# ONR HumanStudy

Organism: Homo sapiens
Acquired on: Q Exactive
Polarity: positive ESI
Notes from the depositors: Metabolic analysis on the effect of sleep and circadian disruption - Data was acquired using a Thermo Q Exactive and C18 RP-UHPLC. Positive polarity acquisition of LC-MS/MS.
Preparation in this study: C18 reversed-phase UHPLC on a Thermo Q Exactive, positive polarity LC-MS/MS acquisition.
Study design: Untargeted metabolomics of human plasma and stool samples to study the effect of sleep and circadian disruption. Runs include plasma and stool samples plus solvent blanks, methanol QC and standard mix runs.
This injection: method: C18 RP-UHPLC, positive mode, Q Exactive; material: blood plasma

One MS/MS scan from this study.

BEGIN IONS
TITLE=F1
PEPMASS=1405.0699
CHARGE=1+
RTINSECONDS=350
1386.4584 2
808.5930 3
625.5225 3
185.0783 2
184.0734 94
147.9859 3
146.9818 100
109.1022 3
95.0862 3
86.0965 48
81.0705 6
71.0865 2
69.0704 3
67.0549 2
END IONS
Fragments with one fitting formula: 86.0965 C5H12N+, 81.0705 C6H9+.
